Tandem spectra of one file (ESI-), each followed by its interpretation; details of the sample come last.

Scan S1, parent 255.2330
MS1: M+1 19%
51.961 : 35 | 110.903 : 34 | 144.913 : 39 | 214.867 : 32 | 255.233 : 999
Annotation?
Best ion formula, uncertain: C16H31O2-. Retention time: 18.5 min. Energy setting: 77.

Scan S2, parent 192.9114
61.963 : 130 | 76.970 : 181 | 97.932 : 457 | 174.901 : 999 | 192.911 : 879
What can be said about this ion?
Likely inorganic or metal-containing ion. A better scan would help confirm this. Estimated probability 0.78. Retention time: 18.5 min. Energy setting: 77.

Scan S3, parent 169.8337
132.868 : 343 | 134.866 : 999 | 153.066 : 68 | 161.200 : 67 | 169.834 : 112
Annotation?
Likely inorganic or metal-containing ion. Estimated probability 0.80. Retention time: 18.5 min. Energy setting: 77.

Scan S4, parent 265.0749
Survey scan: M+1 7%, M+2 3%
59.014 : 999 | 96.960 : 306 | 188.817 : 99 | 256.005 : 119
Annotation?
Best ion formula, uncertain: C10H17O6S-. Estimated probability 0.81. Retention time: 18.5 min. Energy setting: 77.
Peak formulas, by exact mass: m/z 59.014 C2H3O2-; m/z 96.960 HO4S-

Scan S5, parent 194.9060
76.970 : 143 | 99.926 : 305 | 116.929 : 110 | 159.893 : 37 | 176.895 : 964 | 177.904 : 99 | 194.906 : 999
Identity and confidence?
Likely inorganic or metal-containing ion. Estimated probability 0.80. Retention time: 18.4 min. Energy setting: 77.

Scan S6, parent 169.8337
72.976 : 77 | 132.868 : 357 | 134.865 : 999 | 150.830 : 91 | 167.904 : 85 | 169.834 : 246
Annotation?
Likely inorganic or metal-containing ion. Estimated probability 0.65. Retention time: 18.5 min. Energy setting: 77.

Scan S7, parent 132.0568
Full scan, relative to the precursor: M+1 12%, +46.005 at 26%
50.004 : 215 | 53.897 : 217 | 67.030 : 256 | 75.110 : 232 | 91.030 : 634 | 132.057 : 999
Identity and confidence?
Likely formula C7H7N3 ([M-H]-, ion C7H6N3-). Estimated probability 0.88. Retention time: 18.5 min. Energy setting: 77.
Peak formulas, by exact mass: m/z 50.004 C3N- (loss of C4H6N2); m/z 67.030 C3H3N2- (loss of C4H3N); m/z 91.030 C5H3N2- (loss of C2H3N); m/z 132.057 C7H6N3- (precursor)
Ranked candidates for C7H7N3 [M-H]-: 6-amino-2-methylpyridine-3-carbonitrile, Cc1nc(N)ccc1C#N, p=14%; 1H-pyrrolo[1,2-a][1,3,5]triazepine, C1=Cn2cccc2NC=N1, p=8%; none of these, p=78%

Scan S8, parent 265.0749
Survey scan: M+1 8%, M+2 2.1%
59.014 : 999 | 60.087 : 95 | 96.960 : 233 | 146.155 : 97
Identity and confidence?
Best ion formula, uncertain: C10H17O6S-. Estimated probability 0.83. Retention time: 18.5 min. Energy setting: 77.
Peak formulas, by exact mass: m/z 59.014 C2H3O2-; m/z 96.960 HO4S-

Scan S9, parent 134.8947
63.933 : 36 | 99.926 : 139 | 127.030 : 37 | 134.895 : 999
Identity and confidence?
Likely inorganic or metal-containing ion. A better scan would help confirm this. Estimated probability 0.78. Retention time: 18.5 min. Energy setting: 77.

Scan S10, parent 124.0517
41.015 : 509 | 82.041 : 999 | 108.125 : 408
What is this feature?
Likely formula C5H7N3O ([M-H]-, ion C5H6N3O-). Estimated probability 0.90. The spectrum may be mixed. Retention time: 18.5 min. Energy setting: 77.
Peak formulas, by exact mass: m/z 82.041 C3H4N3- (loss of C2H2O)

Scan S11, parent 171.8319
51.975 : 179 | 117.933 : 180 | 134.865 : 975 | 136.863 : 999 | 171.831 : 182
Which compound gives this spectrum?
Likely inorganic or metal-containing ion. Estimated probability 0.65. Retention time: 18.5 min. Energy setting: 77.

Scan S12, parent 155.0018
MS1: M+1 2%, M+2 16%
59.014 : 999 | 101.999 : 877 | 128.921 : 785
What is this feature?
Best ion formula, uncertain: C3H7O5S-. A better scan would help confirm this. Retention time: 18.5 min. Energy setting: 77.

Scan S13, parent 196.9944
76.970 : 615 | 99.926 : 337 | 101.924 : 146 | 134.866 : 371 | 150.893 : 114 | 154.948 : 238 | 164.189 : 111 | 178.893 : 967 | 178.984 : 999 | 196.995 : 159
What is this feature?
Likely inorganic or metal-containing ion. Estimated probability 0.80. The spectrum may be mixed. Retention time: 18.5 min. Energy setting: 77.

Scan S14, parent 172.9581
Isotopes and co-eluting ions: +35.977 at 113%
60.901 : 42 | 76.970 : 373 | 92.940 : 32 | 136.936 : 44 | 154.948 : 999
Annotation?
Best ion formula, uncertain: C2H5O5S2-. A better scan would help confirm this. Estimated probability 0.81. Retention time: 18.5 min. Energy setting: 77.
Peak formulas, by exact mass: m/z 76.970 CHO2S- (loss of CH4O3S); m/z 154.948 C2H3O4S2- (loss of H2O)

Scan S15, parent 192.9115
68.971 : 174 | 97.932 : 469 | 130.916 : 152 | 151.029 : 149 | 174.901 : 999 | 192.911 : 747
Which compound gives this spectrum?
Likely inorganic or metal-containing ion. A better scan would help confirm this. Estimated probability 0.78. Retention time: 18.5 min. Energy setting: 77.

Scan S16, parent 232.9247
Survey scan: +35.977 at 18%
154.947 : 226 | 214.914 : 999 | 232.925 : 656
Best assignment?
Likely inorganic or metal-containing ion. A better scan would help confirm this. Estimated probability 0.78. Retention time: 18.5 min. Energy setting: 77.

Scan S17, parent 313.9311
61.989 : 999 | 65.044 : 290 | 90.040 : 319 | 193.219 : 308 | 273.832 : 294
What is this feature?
Likely inorganic or metal-containing ion. A better scan would help confirm this. Estimated probability 0.78. Retention time: 18.5 min. Energy setting: 77.

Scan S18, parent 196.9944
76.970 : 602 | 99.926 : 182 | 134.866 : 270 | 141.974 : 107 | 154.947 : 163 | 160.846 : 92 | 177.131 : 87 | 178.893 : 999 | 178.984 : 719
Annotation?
Likely inorganic or metal-containing ion. Estimated probability 0.80. The spectrum may be mixed. Retention time: 18.5 min. Energy setting: 77.

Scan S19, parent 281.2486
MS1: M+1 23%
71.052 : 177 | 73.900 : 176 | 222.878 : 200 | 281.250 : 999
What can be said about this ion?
Best ion formula, uncertain: C18H33O2-. Retention time: 18.5 min. Energy setting: 77.

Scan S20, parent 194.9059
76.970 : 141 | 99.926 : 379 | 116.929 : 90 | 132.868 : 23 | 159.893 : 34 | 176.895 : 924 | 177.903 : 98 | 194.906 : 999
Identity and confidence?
Likely inorganic or metal-containing ion. Estimated probability 0.80. Retention time: 18.5 min. Energy setting: 77.

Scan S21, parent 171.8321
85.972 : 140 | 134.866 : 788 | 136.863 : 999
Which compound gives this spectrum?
Likely inorganic or metal-containing ion. A better scan would help confirm this. Estimated probability 0.78. Retention time: 18.5 min. Energy setting: 77.

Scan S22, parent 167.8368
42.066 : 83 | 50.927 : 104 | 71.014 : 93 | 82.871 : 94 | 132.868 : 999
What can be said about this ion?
Likely inorganic or metal-containing ion. Estimated probability 0.65. Retention time: 18.5 min. Energy setting: 77.

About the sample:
Organism: Escherichia coli
Acquired on: Thermo Orbitrap Exploris 240
Treatment: untreated growth control
Strain: clinical isolate
Material: bacterial cell pellet
Time: 2 h
Sample: sample source: E coli bacteria medium supernatant
Data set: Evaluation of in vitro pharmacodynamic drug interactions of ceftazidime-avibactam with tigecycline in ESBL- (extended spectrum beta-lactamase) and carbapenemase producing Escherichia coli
